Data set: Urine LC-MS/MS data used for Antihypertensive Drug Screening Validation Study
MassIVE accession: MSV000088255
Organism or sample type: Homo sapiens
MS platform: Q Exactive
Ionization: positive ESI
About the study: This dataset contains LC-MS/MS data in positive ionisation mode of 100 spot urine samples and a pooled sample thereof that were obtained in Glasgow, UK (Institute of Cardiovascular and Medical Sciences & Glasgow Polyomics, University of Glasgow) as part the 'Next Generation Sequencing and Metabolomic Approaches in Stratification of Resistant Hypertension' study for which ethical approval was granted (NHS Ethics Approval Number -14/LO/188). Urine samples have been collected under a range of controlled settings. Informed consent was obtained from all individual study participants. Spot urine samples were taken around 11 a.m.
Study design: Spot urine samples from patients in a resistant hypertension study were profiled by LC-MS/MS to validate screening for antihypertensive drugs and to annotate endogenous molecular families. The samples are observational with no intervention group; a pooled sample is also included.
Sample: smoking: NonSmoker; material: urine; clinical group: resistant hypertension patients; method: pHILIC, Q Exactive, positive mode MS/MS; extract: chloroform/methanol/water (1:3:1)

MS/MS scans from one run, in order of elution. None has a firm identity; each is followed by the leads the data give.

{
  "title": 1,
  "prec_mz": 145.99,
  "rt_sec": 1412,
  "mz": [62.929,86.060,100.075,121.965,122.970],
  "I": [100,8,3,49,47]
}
Reads as inorganic or metal-containing ion. Confidence 0.80.

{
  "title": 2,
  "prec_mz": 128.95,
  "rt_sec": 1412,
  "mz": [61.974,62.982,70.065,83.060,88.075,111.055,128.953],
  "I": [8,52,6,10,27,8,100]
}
Unknown.

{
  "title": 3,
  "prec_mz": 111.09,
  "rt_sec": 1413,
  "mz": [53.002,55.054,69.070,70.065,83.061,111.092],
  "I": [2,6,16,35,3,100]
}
Small ions: 83.061 C4H7N2+, 70.065 C4H8N+, 69.070 C5H9+, 55.054 C4H7+. Commonly read as 70.065 (proline immonium), though other structures fit.

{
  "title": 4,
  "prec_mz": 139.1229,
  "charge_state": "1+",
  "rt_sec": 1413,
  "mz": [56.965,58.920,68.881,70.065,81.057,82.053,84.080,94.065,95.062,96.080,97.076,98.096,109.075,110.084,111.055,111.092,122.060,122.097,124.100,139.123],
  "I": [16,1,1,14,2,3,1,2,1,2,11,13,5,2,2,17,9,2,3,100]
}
The ion at 70.065 would be the monomer if this is a proton-bound dimer. Small ions: 111.092 C6H11N2+, 98.096 C6H12N+, 97.076 C5H9N2+, 94.065 C6H8N+, 70.065 C4H8N+. Commonly read as 70.065 (proline immonium), though other structures fit.

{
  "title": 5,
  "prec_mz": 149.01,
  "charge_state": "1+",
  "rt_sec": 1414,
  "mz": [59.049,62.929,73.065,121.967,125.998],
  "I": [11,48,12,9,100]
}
Unassigned.

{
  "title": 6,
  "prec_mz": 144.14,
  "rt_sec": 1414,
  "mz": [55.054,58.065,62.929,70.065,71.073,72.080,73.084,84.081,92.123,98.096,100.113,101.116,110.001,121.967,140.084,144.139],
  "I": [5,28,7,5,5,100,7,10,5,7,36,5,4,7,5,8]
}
Small ions: 100.113 C6H14N+, 84.081 C5H10N+, 58.065 C3H8N+.

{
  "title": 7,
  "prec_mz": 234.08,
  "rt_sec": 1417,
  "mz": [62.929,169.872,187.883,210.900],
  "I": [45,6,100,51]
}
Reads as inorganic or metal-containing ion. Confidence 0.80.

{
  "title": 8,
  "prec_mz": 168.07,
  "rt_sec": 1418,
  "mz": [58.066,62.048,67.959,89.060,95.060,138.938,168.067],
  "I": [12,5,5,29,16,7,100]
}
Small ions: 95.060 C5H7N2+, 89.060 C4H9O2+, 58.066 C3H8N+. Commonly read as 89.060 (polyethylene glycol unit), though other structures fit.
